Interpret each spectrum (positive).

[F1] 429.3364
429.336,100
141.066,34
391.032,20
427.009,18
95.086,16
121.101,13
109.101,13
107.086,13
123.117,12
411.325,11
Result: Ion formula C28H45O3+; adduct and structure open. Estimated probability 0.98. Retention 547 s.
Peaks: m/z 429.336 C28H45O3+ (precursor); m/z 411.325 C28H43O2+ (H2O lost); m/z 123.117 C9H15+; m/z 109.101 C8H13+; m/z 107.086 C8H11+; m/z 95.086 C7H11+

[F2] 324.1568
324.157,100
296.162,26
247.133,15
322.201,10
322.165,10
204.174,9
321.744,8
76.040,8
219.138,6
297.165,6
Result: Likely formula C18H23NO3 ([M+Na]+, ion C18H23NNaO3+). Another ion of the same compound would help confirm this. Estimated probability 0.86. Retention 538 s.
Peaks: m/z 324.157 C18H23NNaO3+ (precursor); m/z 296.162 C17H23NNaO2+ (CO lost); m/z 247.133 C15H19O3+ (C3H4NNa lost); m/z 219.138 C14H19O2+; m/z 204.174 C14H22N+; m/z 76.040 C2H6NO2+

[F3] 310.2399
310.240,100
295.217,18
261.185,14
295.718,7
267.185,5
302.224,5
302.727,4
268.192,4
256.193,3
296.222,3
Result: Probably not a sample metabolite as such: calcium adduct ion, CaC15H34N4+. Estimated probability 0.51. Retention 543 s.

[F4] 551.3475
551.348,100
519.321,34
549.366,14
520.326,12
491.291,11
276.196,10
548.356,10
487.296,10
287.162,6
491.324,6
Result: Losses from the precursor: CH4O to 519.321. Retention 566 s.

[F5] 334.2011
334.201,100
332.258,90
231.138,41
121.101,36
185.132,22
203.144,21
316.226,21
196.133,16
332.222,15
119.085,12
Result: Best ion formula, uncertain: C19H28NO4+. Estimated probability 0.63. Retention 547 s.
Peaks: m/z 334.201 C19H28NO4+ (precursor); m/z 231.138 C15H19O2+; m/z 203.144 C14H19O+; m/z 196.133 C11H18NO2+; m/z 185.132 C14H17+; m/z 119.085 C9H11+
Candidates for C19H24O4 [M+NH4]+, with the chance of each: C=C1C(=O)OC2CC3(C)CC(OC(=O)C4CC4)CC(=C)C3CC12: 0.08; C=C1C(=O)OC2CC3(C)CCC(OC(=O)C4CC4)C(=C)C3CC12: 0.07; C=C1C(=O)OC2C1CCC(C)=C1CCC(C)(OC(=O)C=CC)C12: 0.03; other: 0.82

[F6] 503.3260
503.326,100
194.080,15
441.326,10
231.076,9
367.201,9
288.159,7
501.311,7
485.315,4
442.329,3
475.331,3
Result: Losses from the precursor: H2O to 485.315, CO to 475.331. Candidate ion formulas, none certain: C32H43N2O3+ (82% of fragment height). Top candidate: [M+H]+ of C32H42N2O3. Assuming C32H43N2O3+: assigned ions: 485.315 C32H41N2O2+, 475.331 C31H43N2O2+, 441.326 C31H41N2+, 367.201 C22H27N2O3+, 288.159 C17H22NO3+, 231.076 C12H11N2O3+, 194.080 C10H12NO3+. Retention 573 s.

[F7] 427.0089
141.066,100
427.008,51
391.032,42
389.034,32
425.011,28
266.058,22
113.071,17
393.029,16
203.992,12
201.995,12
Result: Losses from the precursor: HCl to 391.032. Low-mass fragments fit 141.066 C6H9N2O2+, 113.071 C5H9N2O+. Retention 554 s.

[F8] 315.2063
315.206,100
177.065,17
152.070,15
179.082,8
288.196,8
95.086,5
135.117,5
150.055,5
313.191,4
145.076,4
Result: Losses from the precursor: HCN to 288.196. Candidate ion formulas, none certain: C19H27N2O2+ (96% of fragment height). Top candidate: [M+H]+ of C19H26N2O2. Assuming C19H27N2O2+: fragment formulas: 288.196 C18H26NO2+, 179.082 C9H11N2O2+, 177.065 C9H9N2O2+, 152.070 C8H10NO2+, 150.055 C8H8NO2+, 145.076 C9H9N2+, 95.086 C7H11+. Retention 569 s.

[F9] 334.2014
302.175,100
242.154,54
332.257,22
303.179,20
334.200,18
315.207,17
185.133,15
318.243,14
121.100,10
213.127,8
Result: Likely formula C19H27NO4 ([M+H]+, ion C19H28NO4+). Estimated probability 0.78. Retention 559 s.
Peaks: m/z 334.200 C19H28NO4+ (precursor); m/z 302.175 C18H24NO3+ (CH4O lost); m/z 242.154 C16H20NO+ (C3H8O3 lost); m/z 213.127 C15H17O+; m/z 185.133 C14H17+

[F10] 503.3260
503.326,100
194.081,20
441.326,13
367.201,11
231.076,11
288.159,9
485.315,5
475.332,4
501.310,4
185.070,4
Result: Losses from the precursor: H2O to 485.315, CO to 475.332. Candidate ion formulas, none certain: C32H43N2O3+ (88% of fragment height). Top candidate: [M+H]+ of C32H42N2O3. Assuming C32H43N2O3+: fragment formulas: 485.315 C32H41N2O2+, 475.332 C31H43N2O2+, 441.326 C31H41N2+, 367.201 C22H27N2O3+, 288.159 C17H22NO3+, 231.076 C12H11N2O3+, 194.081 C10H12NO3+, 185.070 C11H9N2O+. Retention 575 s.

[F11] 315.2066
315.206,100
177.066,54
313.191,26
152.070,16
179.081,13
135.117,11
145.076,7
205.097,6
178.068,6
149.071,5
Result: Best ion formula, uncertain: C19H27N2O2+. Estimated probability 0.65. Retention 557 s.
Peaks: m/z 315.206 C19H27N2O2+ (precursor); m/z 205.097 C11H13N2O2+; m/z 179.081 C9H11N2O2+; m/z 177.066 C9H9N2O2+; m/z 152.070 C8H10NO2+; m/z 149.071 C8H9N2O+; m/z 145.076 C9H9N2+

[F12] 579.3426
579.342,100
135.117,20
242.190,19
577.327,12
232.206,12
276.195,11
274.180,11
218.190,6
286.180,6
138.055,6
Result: Low-mass fragments fit 138.055 C7H8NO2+. Candidate ion formulas, none certain: C34H47N2O6+ (93% of fragment height). Retention 559 s.

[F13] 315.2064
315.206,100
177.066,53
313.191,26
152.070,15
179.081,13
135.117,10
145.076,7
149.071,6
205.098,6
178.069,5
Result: Best ion formula, uncertain: C19H27N2O2+. Estimated probability 0.65. Retention 558 s.
Peaks: m/z 315.206 C19H27N2O2+ (precursor); m/z 179.081 C9H11N2O2+; m/z 177.066 C9H9N2O2+; m/z 152.070 C8H10NO2+; m/z 149.071 C8H9N2O+; m/z 145.076 C9H9N2+

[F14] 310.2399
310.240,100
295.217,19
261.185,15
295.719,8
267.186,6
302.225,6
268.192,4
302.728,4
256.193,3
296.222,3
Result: Probably not a sample metabolite as such: calcium adduct ion, CaC15H34N4+. Estimated probability 0.51. Retention 540 s.

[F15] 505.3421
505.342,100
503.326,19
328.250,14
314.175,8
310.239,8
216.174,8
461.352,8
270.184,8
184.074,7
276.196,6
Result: Losses from the precursor: CO2 to 461.352. Retention 563 s.

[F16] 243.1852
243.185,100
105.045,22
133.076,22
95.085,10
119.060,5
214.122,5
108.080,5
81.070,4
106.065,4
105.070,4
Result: Likely formula C16H22N2 ([M+H]+, ion C16H23N2+). Estimated probability 0.77. Retention 541 s.
Peaks: m/z 243.185 C16H23N2+ (precursor); m/z 133.076 C8H9N2+; m/z 119.060 C7H7N2+; m/z 108.080 C7H10N+; m/z 106.065 C7H8N+; m/z 105.070 C8H9+; m/z 105.045 C6H5N2+; m/z 95.085 C7H11+; m/z 81.070 C6H9+

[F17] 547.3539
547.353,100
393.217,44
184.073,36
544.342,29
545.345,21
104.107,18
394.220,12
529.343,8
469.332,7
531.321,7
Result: Losses from the precursor: H2O to 529.343. Low-mass fragments fit 104.107 C5H14NO+. Retention 574 s.

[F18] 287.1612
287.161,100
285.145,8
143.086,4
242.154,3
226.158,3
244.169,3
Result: Likely formula C16H24O3 ([M+Na]+, ion C16H24NaO3+). Retention 568 s.

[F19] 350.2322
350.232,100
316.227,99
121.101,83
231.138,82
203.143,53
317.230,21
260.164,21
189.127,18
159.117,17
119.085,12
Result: Ion formula C20H32NO4+; adduct and structure open. Estimated probability 0.99. Retention 542 s.
Peaks: m/z 350.232 C20H32NO4+ (precursor); m/z 260.164 C16H22NO2+ (C4H10O2 lost); m/z 231.138 C15H19O2+; m/z 203.143 C14H19O+; m/z 189.127 C13H17O+; m/z 159.117 C12H15+; m/z 119.085 C9H11+

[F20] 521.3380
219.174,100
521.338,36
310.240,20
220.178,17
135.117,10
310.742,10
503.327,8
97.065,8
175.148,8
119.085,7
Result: Candidate ion formulas, none certain: C32H45N2O4+ (87% of fragment height); C29H49N2O4S+ (91% of fragment height). Assuming C32H45N2O4+: main product ions: 503.327 C32H43N2O3+, 219.174 C15H23O+, 175.148 C13H19+, 119.085 C9H11+, 97.065 C6H9O+. Retention 543 s.

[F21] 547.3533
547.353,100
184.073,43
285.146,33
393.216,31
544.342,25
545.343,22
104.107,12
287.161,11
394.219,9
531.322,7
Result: Low-mass fragments fit 104.107 C5H14NO+. Retention 575 s.

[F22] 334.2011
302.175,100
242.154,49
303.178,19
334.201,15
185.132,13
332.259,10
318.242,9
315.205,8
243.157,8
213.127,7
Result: Likely formula C19H27NO4 ([M+H]+, ion C19H28NO4+). Estimated probability 0.78. Retention 557 s.
Peaks: m/z 334.201 C19H28NO4+ (precursor); m/z 302.175 C18H24NO3+ (CH4O lost); m/z 242.154 C16H20NO+ (C3H8O3 lost); m/z 213.127 C15H17O+; m/z 185.132 C14H17+

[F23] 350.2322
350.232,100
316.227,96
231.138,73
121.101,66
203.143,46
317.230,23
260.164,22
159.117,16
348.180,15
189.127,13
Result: Ion formula C20H32NO4+; adduct and structure open. Estimated probability 0.99. Retention 544 s.
Peaks: m/z 350.232 C20H32NO4+ (precursor); m/z 260.164 C16H22NO2+ (C4H10O2 lost); m/z 231.138 C15H19O2+; m/z 203.143 C14H19O+; m/z 189.127 C13H17O+; m/z 159.117 C12H15+

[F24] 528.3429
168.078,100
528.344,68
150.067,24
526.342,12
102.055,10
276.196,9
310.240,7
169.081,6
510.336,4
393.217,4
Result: Low-mass fragments fit 102.055 C4H8NO2+. Candidate ion formulas, none certain: C30H46N3O5+ (78% of fragment height). Retention 564 s.

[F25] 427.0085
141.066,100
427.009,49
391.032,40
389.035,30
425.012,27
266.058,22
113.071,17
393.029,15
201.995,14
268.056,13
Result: Losses from the precursor: HCl to 391.032. Low-mass fragments fit 141.066 C6H9N2O2+, 113.071 C5H9N2O+. Retention 550 s.

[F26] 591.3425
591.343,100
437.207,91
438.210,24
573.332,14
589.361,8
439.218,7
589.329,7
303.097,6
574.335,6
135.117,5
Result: Losses from the precursor: H2O to 573.332. Retention 544 s.

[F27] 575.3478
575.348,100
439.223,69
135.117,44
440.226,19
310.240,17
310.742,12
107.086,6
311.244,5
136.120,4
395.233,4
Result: Low-mass fragments fit 107.086 C8H11+. Candidate ion formulas, none certain: C35H47N2O5+ (81% of fragment height). Retention 553 s.

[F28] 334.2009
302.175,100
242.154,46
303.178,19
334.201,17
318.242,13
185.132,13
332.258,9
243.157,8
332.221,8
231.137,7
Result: Likely formula C19H27NO4 ([M+H]+, ion C19H28NO4+). Estimated probability 0.78. Retention 553 s.
Peaks: m/z 334.201 C19H28NO4+ (precursor); m/z 302.175 C18H24NO3+ (CH4O lost); m/z 242.154 C16H20NO+ (C3H8O3 lost); m/z 231.137 C15H19O2+; m/z 185.132 C14H17+

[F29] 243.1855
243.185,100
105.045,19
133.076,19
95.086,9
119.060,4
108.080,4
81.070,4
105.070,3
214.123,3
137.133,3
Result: Likely formula C16H22N2 ([M+H]+, ion C16H23N2+). Estimated probability 0.77. Retention 538 s.
Peaks: m/z 243.185 C16H23N2+ (precursor); m/z 137.133 C10H17+; m/z 133.076 C8H9N2+; m/z 119.060 C7H7N2+; m/z 108.080 C7H10N+; m/z 105.070 C8H9+; m/z 105.045 C6H5N2+; m/z 95.086 C7H11+; m/z 81.070 C6H9+

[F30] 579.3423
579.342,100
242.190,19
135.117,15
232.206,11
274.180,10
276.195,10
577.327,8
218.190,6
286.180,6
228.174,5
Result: Candidate ion formulas, none certain: C34H47N2O6+ (92% of fragment height). Retention 556 s.

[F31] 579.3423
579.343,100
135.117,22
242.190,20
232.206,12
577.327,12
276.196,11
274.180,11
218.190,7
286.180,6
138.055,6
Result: Low-mass fragments fit 138.055 C7H8NO2+. Candidate ion formulas, none certain: C34H47N2O6+ (89% of fragment height). Retention 558 s.

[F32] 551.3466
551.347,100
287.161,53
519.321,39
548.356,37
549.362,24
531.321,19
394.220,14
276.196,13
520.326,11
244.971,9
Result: Losses from the precursor: CH4O to 519.321. Retention 569 s.

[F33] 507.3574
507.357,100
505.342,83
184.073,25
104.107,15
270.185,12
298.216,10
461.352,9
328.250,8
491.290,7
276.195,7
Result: Likely formula C32H46N2O3 ([M+H]+, ion C32H47N2O3+). Retention 567 s.

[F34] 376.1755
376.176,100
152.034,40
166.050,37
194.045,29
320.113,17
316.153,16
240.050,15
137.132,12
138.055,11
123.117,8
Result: Likely formula C20H25NO6 ([M+H]+, ion C20H26NO6+). Estimated probability 0.86. Retention 548 s.
Peaks: m/z 376.176 C20H26NO6+ (precursor); m/z 320.113 C16H18NO6+ (C4H8 lost); m/z 316.153 C18H22NO4+ (C2H4O2 lost); m/z 240.050 C10H10NO6+; m/z 194.045 C9H8NO4+; m/z 166.050 C8H8NO3+; m/z 152.034 C7H6NO3+; m/z 138.055 C7H8NO2+; m/z 137.132 C10H17+; m/z 123.117 C9H15+

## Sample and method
Source: Dysidea (sponge)
This injection: setting: Solomon Islands; material: frozen sponge tissue; extract: dichloromethane-methanol (1:1); method: C18 reversed phase, positive ESI, Bruker ImpactII Qq-TOF
Data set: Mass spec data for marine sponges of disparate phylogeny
